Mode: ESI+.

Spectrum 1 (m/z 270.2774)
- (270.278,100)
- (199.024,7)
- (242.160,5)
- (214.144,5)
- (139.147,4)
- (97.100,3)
Ion formula probably C17H36NO+. This scan alone may not settle the call. It comes off at 10.2 min.

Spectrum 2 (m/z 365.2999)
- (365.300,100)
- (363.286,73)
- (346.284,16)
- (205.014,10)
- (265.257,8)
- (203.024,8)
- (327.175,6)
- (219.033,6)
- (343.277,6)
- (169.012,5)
Ion formula C21H42NaO3+; adduct and structure open. This ion alone may not settle the call. It comes off at 10.4 min.

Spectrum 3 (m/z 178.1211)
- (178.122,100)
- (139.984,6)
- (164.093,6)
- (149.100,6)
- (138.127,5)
Ion formula probably C11H16NO+. This scan alone may not settle the call. It comes off at 10.4 min.

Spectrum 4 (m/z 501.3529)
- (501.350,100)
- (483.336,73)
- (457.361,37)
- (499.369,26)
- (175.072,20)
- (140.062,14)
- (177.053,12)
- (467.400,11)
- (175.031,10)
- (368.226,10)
Ion formula probably C31H49O5+. This scan alone may not settle the call. It comes off at 10.4 min.

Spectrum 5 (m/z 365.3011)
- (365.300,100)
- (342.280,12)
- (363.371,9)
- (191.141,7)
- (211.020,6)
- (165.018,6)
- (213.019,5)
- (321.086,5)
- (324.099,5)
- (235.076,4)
Ion formula probably C21H42NaO3+. This scan alone may not settle the call. It comes off at 10.3 min.

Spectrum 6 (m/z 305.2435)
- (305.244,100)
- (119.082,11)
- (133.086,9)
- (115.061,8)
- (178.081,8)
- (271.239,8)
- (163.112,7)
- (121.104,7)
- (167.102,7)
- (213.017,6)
Ion formula C18H34NaO2+; adduct and structure open. This ion alone may not settle the call. It comes off at 10.5 min.

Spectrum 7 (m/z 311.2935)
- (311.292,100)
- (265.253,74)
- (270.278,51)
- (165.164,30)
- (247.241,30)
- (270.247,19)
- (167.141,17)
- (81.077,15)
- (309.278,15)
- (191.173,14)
Probably FA 18:1 ethyl ester, C20H38O2, as [M+H]+. It comes off at 10.3 min.

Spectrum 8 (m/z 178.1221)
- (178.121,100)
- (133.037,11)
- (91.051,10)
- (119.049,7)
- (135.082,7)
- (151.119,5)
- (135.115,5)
Ion formula probably C11H16NO+. It comes off at 10.4 min.

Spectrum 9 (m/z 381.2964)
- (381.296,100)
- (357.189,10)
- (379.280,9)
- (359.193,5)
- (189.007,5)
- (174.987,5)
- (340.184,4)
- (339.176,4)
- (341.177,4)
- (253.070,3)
Ion formula probably C21H42NaO4+. This scan alone may not settle the call. It comes off at 10.5 min.

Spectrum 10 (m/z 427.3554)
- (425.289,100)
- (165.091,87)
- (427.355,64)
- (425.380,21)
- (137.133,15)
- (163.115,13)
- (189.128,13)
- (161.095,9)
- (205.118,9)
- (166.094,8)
Ion formula C29H47O2+; adduct and structure open. This scan alone may not settle the call. It comes off at 10.2 min.

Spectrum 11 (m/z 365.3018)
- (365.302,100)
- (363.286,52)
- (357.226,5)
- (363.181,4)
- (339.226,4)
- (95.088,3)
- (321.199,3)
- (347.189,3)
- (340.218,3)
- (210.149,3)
Ion formula probably C23H41O3+. This scan alone may not settle the call. It comes off at 10.4 min.

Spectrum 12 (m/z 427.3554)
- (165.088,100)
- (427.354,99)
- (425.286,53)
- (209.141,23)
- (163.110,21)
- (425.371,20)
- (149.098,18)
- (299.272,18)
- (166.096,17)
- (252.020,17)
Ion formula C29H47O2+; adduct and structure open. This scan alone may not settle the call. Much of the strong signal is not assigned to this ion. It comes off at 10.2 min.

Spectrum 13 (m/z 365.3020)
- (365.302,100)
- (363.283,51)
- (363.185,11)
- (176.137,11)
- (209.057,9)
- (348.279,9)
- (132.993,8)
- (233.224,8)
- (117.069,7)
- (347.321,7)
Ion formula probably C23H41O3+. This scan alone may not settle the call. It comes off at 10.4 min.

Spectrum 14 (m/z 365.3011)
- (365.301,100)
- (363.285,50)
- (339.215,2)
Ion formula C21H42NaO3+; adduct and structure open. This ion alone may not settle the call. It comes off at 10.4 min.

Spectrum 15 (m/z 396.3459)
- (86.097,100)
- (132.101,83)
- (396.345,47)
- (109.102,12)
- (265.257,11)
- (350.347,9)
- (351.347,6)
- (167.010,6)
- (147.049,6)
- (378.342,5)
Ion C24H46NO3+, likely [M+H]+ of C24H45NO3; structure open. It comes off at 10.5 min.
Fragment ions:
  86.097 C5H12N+
  109.102 C8H13+
  132.101 C6H14NO2+
  396.345 C24H46NO3+ (precursor)

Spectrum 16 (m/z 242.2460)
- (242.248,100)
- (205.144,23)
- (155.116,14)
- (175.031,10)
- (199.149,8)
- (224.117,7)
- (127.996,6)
Ion formula probably C15H32NO+. This scan alone may not settle the call. It comes off at 10.2 min.

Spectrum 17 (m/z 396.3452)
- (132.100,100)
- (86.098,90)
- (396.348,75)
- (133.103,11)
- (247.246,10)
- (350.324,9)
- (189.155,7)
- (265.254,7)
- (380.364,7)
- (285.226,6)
Ion formula C24H46NO3+; adduct and structure open. This scan alone may not settle the call. It comes off at 10.5 min.

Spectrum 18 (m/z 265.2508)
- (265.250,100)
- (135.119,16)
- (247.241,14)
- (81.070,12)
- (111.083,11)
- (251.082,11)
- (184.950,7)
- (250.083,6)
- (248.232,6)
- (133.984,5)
Ion formula C18H33O+; adduct and structure open. This scan alone may not settle the call. It comes off at 10.4 min.

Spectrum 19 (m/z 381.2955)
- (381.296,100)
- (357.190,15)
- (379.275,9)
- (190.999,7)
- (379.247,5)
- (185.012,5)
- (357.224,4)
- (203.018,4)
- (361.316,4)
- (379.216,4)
Ion formula probably C21H42NaO4+. This scan alone may not settle the call. It comes off at 10.4 min.

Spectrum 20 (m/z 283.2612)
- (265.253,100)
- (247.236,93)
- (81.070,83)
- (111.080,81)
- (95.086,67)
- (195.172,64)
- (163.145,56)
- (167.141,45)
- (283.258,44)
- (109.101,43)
Ion formula C18H35O2+; adduct and structure open. It comes off at 10.4 min.

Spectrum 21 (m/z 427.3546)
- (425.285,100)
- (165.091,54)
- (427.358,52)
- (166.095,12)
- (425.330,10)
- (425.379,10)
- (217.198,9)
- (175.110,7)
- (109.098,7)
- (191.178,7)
Ion formula C29H47O2+; adduct and structure open. This scan alone may not settle the call. It comes off at 10.2 min.

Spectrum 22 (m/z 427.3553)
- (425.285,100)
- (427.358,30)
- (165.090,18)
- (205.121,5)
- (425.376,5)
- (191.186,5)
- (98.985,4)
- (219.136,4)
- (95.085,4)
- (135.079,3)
Ion formula probably C29H47O2+. Much of the strong signal is not assigned to this ion. It comes off at 10.1 min.

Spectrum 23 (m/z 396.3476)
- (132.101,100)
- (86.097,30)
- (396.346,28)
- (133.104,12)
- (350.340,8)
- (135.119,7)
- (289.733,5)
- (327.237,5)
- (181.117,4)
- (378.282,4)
Ion C24H46NO3+, likely [M+H]+ of C24H45NO3; structure open. This scan alone may not settle the call. It comes off at 10.4 min.
Fragment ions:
  86.097 C5H12N+
  132.101 C6H14NO2+
  350.340 C23H44NO+ loss of CH2O2
  396.346 C24H46NO3+ (precursor)

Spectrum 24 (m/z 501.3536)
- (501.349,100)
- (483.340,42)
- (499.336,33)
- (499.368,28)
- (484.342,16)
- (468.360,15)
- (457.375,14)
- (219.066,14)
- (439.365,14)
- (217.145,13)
Ion formula probably C31H49O5+. This scan alone may not settle the call. It comes off at 10.5 min.

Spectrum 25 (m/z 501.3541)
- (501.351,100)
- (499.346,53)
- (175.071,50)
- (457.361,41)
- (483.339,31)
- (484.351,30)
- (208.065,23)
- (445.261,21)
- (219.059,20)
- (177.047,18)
Ion formula probably C31H49O5+. This scan alone may not settle the call. It comes off at 10.4 min.

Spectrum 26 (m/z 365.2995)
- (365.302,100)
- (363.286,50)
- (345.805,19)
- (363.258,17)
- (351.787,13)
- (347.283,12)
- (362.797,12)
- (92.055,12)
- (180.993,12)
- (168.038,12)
Ion formula probably C21H42NaO3+. This scan alone may not settle the call. It comes off at 10.4 min.

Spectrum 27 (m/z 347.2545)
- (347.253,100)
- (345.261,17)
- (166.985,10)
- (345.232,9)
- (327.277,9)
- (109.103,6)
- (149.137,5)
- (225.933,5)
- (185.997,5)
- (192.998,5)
Ion formula probably C20H36NaO3+. This scan alone may not settle the call. It comes off at 10.1 min.

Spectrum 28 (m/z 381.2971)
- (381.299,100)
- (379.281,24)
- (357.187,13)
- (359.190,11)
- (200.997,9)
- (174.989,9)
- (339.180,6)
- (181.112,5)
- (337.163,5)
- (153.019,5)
Unassigned. It comes off at 10.5 min.

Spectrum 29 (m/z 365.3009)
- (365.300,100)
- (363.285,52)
Ion formula C21H42NaO3+; adduct and structure open. This ion alone may not settle the call. It comes off at 10.5 min.

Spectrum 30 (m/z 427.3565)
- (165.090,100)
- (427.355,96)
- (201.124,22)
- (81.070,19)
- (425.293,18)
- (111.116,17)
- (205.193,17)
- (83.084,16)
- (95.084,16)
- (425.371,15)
Ion formula probably C29H47O2+. It comes off at 10.2 min.
Structure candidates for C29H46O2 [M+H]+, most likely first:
  CC(C)=CCCC(C)=CCCC(C)CCCC1(C)CCc2c(C)c(O)c(C)c(C)c2O1 0.21
  CC(C)=CCCC(C)=CCCC(C)=CCCC(C)CCc1c(C)c(O)c(C)c(C)c1O 0.05
  other 0.74
Fragment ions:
  81.070 C6H9+
  83.084 C6H11+
  95.084 C7H11+
  111.116 C8H15+
  165.090 C10H13O2+
  201.124 C14H17O+
  205.193 C15H25+
  427.355 C29H47O2+ (precursor)

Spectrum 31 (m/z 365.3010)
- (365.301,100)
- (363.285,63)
Ion C21H42NaO3+, likely [M+Na]+ of C21H42O3; structure open. It comes off at 10.5 min.

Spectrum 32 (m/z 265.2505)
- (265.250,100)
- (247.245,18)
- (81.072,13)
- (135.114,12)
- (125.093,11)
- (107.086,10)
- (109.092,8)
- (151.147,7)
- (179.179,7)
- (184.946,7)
Ion formula C18H33O+; adduct and structure open. This scan alone may not settle the call. It comes off at 10.4 min.

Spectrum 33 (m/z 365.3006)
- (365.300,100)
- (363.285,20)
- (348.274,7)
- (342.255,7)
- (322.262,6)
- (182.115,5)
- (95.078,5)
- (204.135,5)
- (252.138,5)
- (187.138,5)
Ion formula probably C23H41O3+. This scan alone may not settle the call. It comes off at 10.4 min.

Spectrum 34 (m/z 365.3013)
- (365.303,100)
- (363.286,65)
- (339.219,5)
Ion formula C21H42NaO3+; adduct and structure open. This ion alone may not settle the call. It comes off at 10.5 min.

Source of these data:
Organism: Mus musculus
Mass spectrometer: maXis
Method: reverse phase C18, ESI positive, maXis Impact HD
Antibiotics: none
Time: 5 months
Treatment: high-fat diet
Health: FVB, NASH driven HCC
Material: feces
Extract: ethanol-water (9:1)
Strain: C57Bl/6
Title: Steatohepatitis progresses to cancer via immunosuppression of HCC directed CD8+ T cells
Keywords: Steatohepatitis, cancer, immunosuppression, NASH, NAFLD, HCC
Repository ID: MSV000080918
